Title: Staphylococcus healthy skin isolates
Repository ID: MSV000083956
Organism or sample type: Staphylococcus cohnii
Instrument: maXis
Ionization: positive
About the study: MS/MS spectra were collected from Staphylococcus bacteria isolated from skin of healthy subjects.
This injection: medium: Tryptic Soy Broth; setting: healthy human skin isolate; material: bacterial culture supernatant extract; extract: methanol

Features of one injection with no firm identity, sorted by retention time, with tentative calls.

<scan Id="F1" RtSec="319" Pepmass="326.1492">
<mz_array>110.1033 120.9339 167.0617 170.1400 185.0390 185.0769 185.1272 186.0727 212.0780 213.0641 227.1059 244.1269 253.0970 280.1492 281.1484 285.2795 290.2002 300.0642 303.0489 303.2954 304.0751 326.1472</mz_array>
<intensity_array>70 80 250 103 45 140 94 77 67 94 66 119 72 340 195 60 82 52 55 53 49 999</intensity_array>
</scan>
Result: Ion formula probably C18H20N3O3+. This scan alone may not settle the call.

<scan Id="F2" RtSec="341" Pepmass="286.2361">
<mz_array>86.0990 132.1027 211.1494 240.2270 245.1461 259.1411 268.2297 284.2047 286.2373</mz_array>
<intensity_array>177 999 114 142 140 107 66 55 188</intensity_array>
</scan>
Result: Likely formula C16H31NO3 ([M+H]+, ion C16H32NO3+). This scan alone may not settle the call. (p = 0.76).
Ranked candidates for C16H31NO3 [M+H]+: Leu-C10:0, CCCCCCCCCC(=O)NC(CC(C)C)C(=O)O (10%); 2-(decanoylamino)-3-methylpentanoic acid, CCCCCCCCCC(=O)NC(C(=O)O)C(C)CC (in silico) (4%); none of these (86%)

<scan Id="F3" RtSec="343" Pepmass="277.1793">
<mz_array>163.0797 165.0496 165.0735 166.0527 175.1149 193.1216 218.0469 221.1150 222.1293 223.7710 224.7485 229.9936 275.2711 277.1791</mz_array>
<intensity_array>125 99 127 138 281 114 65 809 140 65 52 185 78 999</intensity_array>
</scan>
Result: Mass differences fit C4H8 to 221.1150. Assigned ions: 221.1150 C13H17O3+, 193.1216 C12H17O2+. Ion formula probably C17H25O3+.

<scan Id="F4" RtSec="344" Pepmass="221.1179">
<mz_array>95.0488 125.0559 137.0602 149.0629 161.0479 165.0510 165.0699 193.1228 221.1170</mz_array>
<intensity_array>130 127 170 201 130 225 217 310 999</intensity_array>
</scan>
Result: Mass differences fit CO to 193.1228. Ion formula probably C13H17O3+.

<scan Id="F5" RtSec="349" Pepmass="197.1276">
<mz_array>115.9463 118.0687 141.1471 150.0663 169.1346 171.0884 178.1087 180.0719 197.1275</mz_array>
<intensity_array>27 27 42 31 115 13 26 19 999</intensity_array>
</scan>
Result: Mass differences fit CO to 169.1346. Likely formula C10H16N2O2 ([M+H]+, ion C10H17N2O2+). This scan alone may not settle the call. (p = 0.78)

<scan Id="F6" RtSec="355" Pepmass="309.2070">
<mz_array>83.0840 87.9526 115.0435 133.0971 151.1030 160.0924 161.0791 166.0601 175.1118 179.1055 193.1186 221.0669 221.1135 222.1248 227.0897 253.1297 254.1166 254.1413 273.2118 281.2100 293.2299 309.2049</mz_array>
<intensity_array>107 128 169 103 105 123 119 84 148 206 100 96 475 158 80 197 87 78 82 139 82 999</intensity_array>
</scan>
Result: Mass differences fit CO to 281.2100. Ion formula probably C18H29O4+. This scan alone may not settle the call.

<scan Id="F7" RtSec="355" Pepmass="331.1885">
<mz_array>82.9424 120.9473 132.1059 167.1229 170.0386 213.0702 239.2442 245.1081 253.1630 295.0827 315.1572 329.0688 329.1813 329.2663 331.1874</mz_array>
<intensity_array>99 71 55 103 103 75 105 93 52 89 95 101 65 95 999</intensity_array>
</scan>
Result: Ion formula probably C18H28NaO4+. Another ion of the same compound would help confirm this.

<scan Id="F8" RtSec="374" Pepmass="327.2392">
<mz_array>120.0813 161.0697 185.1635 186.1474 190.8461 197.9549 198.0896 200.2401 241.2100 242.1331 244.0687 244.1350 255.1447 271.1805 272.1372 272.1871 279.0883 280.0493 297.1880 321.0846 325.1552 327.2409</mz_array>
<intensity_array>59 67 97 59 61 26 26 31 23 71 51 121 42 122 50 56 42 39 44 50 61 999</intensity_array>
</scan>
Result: Ion formula probably C21H31N2O+. This scan alone may not settle the call.

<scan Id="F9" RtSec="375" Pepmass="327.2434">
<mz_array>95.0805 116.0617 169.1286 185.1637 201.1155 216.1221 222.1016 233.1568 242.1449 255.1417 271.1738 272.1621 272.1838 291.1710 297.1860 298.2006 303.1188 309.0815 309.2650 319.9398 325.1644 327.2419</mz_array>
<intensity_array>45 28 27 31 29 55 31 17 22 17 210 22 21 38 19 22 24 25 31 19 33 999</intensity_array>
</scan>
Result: Ion formula probably C21H31N2O+. This scan alone may not settle the call.

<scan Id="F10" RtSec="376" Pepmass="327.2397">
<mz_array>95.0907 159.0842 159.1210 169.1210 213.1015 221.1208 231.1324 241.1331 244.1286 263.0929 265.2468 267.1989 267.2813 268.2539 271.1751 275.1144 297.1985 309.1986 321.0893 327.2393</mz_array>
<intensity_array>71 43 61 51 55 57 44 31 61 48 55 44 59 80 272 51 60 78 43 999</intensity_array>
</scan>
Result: Mass differences fit C4H8 to 271.1751. Ion formula probably C21H31N2O+. This scan alone may not settle the call.

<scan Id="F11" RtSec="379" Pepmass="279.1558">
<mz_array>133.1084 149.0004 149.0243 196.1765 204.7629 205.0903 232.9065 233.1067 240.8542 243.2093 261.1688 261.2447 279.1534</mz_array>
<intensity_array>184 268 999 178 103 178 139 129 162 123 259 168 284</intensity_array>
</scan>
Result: The ion is C16H23O4+. This scan alone may not settle the call. Much of the strong signal is not assigned to this ion.

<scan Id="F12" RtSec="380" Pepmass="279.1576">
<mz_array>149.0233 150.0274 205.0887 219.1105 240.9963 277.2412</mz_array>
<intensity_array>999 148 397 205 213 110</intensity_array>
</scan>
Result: The ion is C16H23O4+. This scan alone may not settle the call.

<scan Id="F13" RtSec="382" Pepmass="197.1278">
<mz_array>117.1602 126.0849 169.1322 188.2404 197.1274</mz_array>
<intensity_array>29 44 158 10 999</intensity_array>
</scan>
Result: Mass differences fit CO to 169.1322. Likely formula C10H16N2O2 ([M+H]+, ion C10H17N2O2+). (p = 0.70)

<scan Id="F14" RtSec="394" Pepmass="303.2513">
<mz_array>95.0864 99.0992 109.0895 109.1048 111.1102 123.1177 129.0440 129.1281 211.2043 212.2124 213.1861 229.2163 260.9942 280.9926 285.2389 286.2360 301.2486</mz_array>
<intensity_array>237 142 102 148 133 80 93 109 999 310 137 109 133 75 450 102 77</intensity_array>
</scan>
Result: Mass differences fit H2O to 285.2389. Fragment formulas: 285.2389 C17H33O3+, 213.1861 C13H25O2+, 211.2043 C14H27O+, 95.0864 C7H11+. Tentatively the lipid MG 14:0 (C17H34O4, [M+H]+). (p = 0.51)

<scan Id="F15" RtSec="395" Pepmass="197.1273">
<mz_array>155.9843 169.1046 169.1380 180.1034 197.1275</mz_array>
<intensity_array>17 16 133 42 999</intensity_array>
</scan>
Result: The ion is C10H17N2O2+. This scan alone may not settle the call.

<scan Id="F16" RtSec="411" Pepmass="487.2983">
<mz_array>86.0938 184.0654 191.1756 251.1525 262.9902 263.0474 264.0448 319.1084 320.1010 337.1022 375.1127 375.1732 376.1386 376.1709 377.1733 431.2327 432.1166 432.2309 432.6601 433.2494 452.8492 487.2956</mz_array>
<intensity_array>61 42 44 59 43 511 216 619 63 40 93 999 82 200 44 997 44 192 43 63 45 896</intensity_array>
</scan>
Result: Mass differences fit C4H8 to 431.2327. Tentatively CC(C)(C)c1cc2c(c(C(C)(C)C)c1)OP(=O)(O)Oc1c(cc(C(C)(C)C)cc1C(C)(C)C)C2 (C29H43O4P, [M+H]+). (p = 0.54).
Ranked candidates for C29H43O4P [M+H]+: CC(C)(C)c1cc2c(c(C(C)(C)C)c1)OP(=O)(O)Oc1c(cc(C(C)(C)C)cc1C(C)(C)C)C2 (54%); COP1(=O)Oc2c(cc(C(C)(C)C)cc2C(C)(C)C)-c2cc(C(C)(C)C)cc(C(C)(C)C)c2O1 (3%); CC(C)(C)c1cc(C(C)(C)C)c2cc1Cc1cc(c(C(C)(C)C)cc1C(C)(C)C)OP(=O)(O)O2 (3%); none of these (40%)

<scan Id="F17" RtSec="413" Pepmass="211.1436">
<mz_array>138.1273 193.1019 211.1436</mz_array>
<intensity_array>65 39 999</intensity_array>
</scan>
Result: Ion formula probably C11H19N2O2+. This scan alone may not settle the call. (p = 0.87)

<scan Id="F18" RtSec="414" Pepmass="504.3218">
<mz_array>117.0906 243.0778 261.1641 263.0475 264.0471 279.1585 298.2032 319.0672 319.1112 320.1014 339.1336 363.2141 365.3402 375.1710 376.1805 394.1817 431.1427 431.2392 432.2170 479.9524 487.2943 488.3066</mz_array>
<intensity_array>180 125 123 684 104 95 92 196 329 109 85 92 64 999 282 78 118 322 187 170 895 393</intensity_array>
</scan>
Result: Mass differences fit NH3 to 487.2943. Main product ions: 487.2943 C29H44O4P+, 375.1710 C21H28O4P+, 320.1014 C16H19NO4P+, 319.1112 C17H20O4P+. Ion formula probably C29H47NO4P+. (p = 0.57).
Ranked candidates for C29H43O4P [M+NH4]+: CC(C)(C)c1cc2c(c(C(C)(C)C)c1)OP(=O)(O)Oc1c(cc(C(C)(C)C)cc1C(C)(C)C)C2 (47%); none of these (53%)

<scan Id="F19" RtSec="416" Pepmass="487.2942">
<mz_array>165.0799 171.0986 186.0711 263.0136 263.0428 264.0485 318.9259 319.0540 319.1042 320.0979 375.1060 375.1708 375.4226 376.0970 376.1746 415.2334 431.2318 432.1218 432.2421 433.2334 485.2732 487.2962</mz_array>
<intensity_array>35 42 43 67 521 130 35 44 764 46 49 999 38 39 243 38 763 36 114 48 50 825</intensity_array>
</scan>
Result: Mass differences fit C4H8 to 431.2318. Ion formula probably C29H44O4P+. This scan alone may not settle the call. (p = 0.69).
Ranked candidates for C29H43O4P [M+H]+: CC(C)(C)c1cc2c(c(C(C)(C)C)c1)OP(=O)(O)Oc1c(cc(C(C)(C)C)cc1C(C)(C)C)C2 (24%); none of these (76%)

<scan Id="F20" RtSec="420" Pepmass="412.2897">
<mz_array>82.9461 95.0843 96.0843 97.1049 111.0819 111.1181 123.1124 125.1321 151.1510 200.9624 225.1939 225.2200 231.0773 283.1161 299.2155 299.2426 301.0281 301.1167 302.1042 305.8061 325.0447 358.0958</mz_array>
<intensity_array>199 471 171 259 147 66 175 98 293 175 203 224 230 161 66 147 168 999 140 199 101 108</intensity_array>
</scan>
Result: Fragments with one fitting formula: 125.1321 C9H17+, 111.1181 C8H15+, 111.0819 C7H11O+. No formula scored well. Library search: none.

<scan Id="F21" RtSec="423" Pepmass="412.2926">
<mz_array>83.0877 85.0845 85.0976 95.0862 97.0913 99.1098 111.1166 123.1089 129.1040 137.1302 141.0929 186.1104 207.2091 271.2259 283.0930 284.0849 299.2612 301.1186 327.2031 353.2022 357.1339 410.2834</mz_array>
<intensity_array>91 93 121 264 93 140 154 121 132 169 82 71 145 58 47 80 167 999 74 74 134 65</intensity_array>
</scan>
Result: Fragments with one fitting formula: 111.1166 C8H15+, 95.0862 C7H11+. No formula scored well. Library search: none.

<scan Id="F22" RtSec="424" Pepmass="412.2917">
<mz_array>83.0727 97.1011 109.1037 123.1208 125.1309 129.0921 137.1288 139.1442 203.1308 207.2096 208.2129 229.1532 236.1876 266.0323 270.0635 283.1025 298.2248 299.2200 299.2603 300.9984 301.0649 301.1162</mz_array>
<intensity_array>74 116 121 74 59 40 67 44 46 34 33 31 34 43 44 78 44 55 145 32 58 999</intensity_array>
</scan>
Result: Fragments with one fitting formula: 125.1309 C9H17+, 97.1011 C7H13+. No formula scored well. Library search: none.
